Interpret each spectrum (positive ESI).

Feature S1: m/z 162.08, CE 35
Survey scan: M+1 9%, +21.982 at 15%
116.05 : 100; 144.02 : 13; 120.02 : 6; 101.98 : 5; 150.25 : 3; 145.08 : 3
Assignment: Tentative composition C6H12NO4+. The call may need more than this one scan. RT 10.8 min.

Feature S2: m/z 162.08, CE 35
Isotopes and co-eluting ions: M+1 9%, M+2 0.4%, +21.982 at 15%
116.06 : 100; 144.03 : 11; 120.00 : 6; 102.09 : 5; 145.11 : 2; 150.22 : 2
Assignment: Tentative composition C6H12NO4+. The call may need more than this one scan. RT 10.7 min.

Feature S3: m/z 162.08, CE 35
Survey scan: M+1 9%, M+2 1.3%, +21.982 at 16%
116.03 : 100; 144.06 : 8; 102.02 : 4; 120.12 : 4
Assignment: Tentative composition C6H12NO4+. The call may need more than this one scan. RT 11.0 min.

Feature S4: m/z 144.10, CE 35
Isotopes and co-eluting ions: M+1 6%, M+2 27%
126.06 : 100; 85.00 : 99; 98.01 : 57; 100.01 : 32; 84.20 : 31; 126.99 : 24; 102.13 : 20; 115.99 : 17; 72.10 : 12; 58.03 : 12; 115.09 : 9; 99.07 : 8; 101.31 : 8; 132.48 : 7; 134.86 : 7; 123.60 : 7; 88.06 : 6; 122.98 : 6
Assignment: Tentative composition C7H14NO2+. The call may need more than this one scan. RT 9.0 min.

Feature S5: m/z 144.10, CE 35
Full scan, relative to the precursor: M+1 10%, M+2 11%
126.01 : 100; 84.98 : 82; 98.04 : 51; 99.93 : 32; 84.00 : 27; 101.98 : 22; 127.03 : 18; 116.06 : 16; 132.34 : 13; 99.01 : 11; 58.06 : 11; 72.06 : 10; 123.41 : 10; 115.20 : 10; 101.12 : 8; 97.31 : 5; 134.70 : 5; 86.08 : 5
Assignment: Tentative composition C7H14NO2+. The call may need more than this one scan. RT 8.9 min.

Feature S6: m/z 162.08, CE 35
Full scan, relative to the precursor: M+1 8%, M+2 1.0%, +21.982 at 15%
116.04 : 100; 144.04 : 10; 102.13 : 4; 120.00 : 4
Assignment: Tentative composition C6H12NO4+. The call may need more than this one scan. RT 10.7 min.

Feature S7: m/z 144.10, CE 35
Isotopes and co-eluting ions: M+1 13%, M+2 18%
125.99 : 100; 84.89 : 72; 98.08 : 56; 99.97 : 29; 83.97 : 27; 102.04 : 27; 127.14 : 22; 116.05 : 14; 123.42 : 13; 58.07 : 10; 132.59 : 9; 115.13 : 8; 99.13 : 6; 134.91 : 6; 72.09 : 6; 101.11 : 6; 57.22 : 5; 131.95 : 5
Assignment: Tentative composition C7H14NO2+. The call may need more than this one scan. RT 9.0 min.

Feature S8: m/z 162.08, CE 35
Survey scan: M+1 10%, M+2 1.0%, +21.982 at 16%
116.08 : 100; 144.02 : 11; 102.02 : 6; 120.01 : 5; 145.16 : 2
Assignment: Tentative composition C6H12NO4+. The call may need more than this one scan. RT 10.7 min.

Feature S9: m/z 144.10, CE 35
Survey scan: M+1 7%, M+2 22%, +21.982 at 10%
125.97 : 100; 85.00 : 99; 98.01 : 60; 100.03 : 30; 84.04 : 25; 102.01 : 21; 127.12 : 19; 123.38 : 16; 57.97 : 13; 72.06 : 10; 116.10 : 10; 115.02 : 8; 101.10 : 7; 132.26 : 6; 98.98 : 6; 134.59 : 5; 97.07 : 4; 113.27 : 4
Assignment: Tentative composition C7H14NO2+. The call may need more than this one scan. RT 9.0 min.

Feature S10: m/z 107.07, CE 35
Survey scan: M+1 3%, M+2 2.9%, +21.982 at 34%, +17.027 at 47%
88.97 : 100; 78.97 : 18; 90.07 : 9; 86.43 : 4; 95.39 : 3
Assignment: Tentative composition C4H11O3+. The call may need more than this one scan. RT 11.0 min.

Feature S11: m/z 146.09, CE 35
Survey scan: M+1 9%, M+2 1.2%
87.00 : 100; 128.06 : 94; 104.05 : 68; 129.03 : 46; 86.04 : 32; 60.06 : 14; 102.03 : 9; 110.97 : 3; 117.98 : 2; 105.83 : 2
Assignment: Tentative composition C5H12N3O2+. The call may need more than this one scan. RT 10.4 min.

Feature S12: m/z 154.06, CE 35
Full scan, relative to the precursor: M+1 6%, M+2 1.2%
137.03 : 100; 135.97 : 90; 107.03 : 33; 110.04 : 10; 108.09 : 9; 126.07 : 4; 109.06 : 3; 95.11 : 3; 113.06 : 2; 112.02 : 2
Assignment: Tentative composition C6H8N3O2+. The call may need more than this one scan. RT 10.5 min.

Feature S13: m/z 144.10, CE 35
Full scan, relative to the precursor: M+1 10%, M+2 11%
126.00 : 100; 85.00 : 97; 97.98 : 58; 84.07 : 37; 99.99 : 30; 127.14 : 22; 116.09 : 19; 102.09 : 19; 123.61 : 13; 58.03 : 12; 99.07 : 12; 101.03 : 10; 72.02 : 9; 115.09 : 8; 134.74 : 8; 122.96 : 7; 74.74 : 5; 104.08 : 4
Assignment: Tentative composition C7H14NO2+. The call may need more than this one scan. RT 8.9 min.

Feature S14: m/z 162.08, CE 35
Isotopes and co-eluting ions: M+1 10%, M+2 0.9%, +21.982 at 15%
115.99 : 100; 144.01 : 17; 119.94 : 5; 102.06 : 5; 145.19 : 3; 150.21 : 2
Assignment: Tentative composition C6H12NO4+. The call may need more than this one scan. RT 10.8 min.

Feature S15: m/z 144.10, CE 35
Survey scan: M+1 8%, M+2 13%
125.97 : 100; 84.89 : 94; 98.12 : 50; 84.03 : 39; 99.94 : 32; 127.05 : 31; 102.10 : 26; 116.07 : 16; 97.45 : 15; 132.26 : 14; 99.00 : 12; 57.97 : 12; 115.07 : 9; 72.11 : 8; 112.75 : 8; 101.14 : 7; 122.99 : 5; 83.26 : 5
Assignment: Tentative composition C7H14NO2+. The call may need more than this one scan. RT 8.9 min.

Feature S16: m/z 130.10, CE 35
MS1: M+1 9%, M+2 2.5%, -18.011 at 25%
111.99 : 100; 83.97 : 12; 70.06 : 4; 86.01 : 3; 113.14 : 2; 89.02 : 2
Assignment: Tentative composition C5H12N3O+. The call may need more than this one scan. RT 10.3 min.

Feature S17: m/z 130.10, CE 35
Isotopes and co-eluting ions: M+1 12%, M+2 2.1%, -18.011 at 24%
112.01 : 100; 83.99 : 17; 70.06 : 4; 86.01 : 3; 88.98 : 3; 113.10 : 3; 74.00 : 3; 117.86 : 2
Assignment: Tentative composition C5H12N3O+. The call may need more than this one scan. RT 10.4 min.

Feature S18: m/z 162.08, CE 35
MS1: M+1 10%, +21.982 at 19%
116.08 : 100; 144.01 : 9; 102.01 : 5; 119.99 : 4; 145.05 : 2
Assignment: Tentative composition C6H12NO4+. The call may need more than this one scan. RT 10.6 min.

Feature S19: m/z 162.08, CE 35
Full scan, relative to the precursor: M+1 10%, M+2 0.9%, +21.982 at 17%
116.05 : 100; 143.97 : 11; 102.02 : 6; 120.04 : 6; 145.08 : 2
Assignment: Tentative composition C6H12NO4+. The call may need more than this one scan. RT 11.1 min.

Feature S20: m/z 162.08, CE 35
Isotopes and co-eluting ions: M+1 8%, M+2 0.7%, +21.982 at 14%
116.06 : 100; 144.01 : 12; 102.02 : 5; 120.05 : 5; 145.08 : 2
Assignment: Tentative composition C6H12NO4+. The call may need more than this one scan. RT 10.8 min.

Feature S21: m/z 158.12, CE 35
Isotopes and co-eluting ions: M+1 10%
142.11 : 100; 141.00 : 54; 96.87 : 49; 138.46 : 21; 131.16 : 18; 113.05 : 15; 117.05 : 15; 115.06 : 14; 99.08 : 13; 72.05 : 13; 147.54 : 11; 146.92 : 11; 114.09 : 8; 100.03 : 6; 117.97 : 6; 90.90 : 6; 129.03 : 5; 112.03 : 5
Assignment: Tentative composition C8H16NO2+. The call may need more than this one scan. RT 10.5 min.

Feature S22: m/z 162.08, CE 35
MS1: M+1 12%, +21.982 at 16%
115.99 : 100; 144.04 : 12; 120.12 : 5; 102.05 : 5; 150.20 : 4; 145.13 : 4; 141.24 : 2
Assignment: Tentative composition C6H12NO4+. The call may need more than this one scan. RT 10.6 min.

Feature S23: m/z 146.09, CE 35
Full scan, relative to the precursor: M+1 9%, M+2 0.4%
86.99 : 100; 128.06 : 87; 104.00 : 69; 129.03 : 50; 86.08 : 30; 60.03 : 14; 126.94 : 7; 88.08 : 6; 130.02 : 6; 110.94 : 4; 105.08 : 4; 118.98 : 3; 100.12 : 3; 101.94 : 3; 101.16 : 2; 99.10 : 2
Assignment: Tentative composition C5H12N3O2+. The call may need more than this one scan. RT 10.4 min.

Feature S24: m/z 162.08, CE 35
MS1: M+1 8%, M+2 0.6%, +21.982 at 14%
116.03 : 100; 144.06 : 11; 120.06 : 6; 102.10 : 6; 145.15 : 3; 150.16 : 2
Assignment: Tentative composition C6H12NO4+. The call may need more than this one scan. RT 10.7 min.

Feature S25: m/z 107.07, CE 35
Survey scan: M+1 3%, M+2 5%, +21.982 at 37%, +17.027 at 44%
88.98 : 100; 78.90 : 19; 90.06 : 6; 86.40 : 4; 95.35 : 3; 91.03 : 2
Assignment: Tentative composition C4H11O3+. The call may need more than this one scan. RT 11.0 min.

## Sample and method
Listed for the study as a whole: Medicago truncatula, blank sample
Mass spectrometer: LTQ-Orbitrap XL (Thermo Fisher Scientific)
This injection: tissue: shoot; treatment: 13C-labeled; cultivar: Jemalong A17; organism: Medicago truncatula
Study: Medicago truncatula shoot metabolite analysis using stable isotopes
